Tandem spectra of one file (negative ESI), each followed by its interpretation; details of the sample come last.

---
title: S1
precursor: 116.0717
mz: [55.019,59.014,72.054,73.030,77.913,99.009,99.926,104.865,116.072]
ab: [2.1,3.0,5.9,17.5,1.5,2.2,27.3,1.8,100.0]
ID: Ion C5H10NO2-, likely [M-H]- of C5H11NO2; structure open. It comes off at 6.8 min. CE 77.

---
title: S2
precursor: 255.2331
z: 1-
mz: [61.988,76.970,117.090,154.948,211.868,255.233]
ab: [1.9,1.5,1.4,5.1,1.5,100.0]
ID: Ion formula probably C16H31O2-. It comes off at 6.8 min. CE 77.

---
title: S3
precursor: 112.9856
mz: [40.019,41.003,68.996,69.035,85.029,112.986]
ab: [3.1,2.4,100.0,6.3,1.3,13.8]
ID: Likely Trifluoroacetic acid, O=C(O)C(F)(F)F (C2HF3O2, [M-H]-). Class: Carboxylic acids and derivatives. It comes off at 6.8 min. CE 77.
Chance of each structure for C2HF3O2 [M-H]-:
- 82% Trifluoroacetic acid, O=C(O)C(F)(F)F
- 18% something else

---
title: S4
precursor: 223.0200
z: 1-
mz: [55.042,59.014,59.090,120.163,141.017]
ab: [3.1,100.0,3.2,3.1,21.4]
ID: Reads as salt cluster ion (C6H9O6Na2-). It comes off at 6.8 min. CE 77.

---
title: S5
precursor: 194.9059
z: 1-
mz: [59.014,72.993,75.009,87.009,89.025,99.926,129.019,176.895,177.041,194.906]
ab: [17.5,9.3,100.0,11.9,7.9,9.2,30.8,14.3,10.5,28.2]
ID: Reads as inorganic or metal-containing ion. A better scan would help confirm this. The spectrum may be mixed. It comes off at 6.8 min. CE 77.

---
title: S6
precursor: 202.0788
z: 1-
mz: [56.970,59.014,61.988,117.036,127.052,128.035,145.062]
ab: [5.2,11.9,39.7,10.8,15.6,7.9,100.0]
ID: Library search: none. Formula: undetermined. Low-mass fragments fit 127.052 C5H7N2O2-. It comes off at 6.8 min. CE 77.

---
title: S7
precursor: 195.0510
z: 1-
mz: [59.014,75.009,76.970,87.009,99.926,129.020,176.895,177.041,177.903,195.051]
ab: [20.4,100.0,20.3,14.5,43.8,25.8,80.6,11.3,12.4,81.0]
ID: Likely Gluconic acid, O=C(O)C(O)C(O)C(O)C(O)CO or a close isomer (C6H12O7, [M-H]-). A better scan would help confirm this. It comes off at 6.8 min. CE 77.
Chance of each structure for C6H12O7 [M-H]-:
- 82% Gluconic acid, O=C(O)C(O)C(O)C(O)C(O)CO
- 18% something else

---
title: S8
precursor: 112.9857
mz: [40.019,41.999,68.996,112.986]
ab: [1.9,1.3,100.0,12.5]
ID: Likely Trifluoroacetic acid, O=C(O)C(F)(F)F (C2HF3O2, [M-H]-). Class: Carboxylic acids and derivatives. It comes off at 6.8 min. CE 77.
Chance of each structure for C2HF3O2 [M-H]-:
- 82% Trifluoroacetic acid, O=C(O)C(F)(F)F
- 18% something else

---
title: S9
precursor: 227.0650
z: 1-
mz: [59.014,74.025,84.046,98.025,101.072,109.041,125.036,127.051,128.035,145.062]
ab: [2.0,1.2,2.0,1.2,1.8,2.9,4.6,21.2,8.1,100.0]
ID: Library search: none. Formula: undetermined. Low-mass fragments fit 145.062 C5H9N2O3-, 128.035 C5H6NO3-, 127.051 C5H7N2O2-. It comes off at 6.9 min. CE 77.

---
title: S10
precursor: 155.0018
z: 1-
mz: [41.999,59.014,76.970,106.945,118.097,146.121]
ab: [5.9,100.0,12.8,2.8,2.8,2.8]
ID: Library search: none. Candidate ion formulas, none certain: C3H7O5S- 0.82. The first would be C3H8O5S as [M-H]-. Low-mass fragments fit 59.014 C2H3O2-. It comes off at 6.9 min. CE 77.

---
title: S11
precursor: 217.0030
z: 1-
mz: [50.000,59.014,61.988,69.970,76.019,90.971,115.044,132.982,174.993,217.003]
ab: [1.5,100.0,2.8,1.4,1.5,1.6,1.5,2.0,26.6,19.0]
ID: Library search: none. Candidate ion formulas, none certain: C4H11O6P2- 0.14. Neutral losses: C2H2O to 174.993. Low-mass fragments fit 59.014 C2H3O2-. It comes off at 6.9 min. CE 77.

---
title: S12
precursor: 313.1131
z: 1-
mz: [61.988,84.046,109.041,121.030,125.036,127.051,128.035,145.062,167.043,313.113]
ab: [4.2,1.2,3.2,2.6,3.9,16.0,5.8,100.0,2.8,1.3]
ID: Ion formula probably C10H18N4NaO6-. This ion alone may not settle the call. It comes off at 6.9 min. CE 77.

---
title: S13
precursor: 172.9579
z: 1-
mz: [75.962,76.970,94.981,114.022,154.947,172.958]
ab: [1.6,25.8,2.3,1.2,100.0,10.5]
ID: Reads as inorganic or metal-containing ion. It comes off at 6.9 min. CE 77.

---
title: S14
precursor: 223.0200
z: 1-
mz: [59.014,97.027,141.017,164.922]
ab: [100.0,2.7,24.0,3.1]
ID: Reads as salt cluster ion (C6H9O6Na2-). A better scan would help confirm this. It comes off at 6.9 min. CE 77.

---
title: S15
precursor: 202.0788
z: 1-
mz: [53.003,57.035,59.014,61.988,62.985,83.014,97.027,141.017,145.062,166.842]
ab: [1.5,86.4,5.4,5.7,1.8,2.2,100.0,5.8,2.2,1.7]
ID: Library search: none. Formula: undetermined. It comes off at 6.9 min. CE 77.

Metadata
Source: Mus musculus
Mass spectrometer: Thermo orbitrap exploris 240
Preparation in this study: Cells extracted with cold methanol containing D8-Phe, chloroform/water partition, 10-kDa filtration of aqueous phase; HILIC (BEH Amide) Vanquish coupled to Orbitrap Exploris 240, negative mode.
Genotype: control (empty vector)
Material: differentiated brown adipocytes
Treatment: unlabeled BCAA
This injection: chromatography: HILIC; ACQUITY UPLC BEH Amide (100 × 2.1mm, 1.7um)
Dataset: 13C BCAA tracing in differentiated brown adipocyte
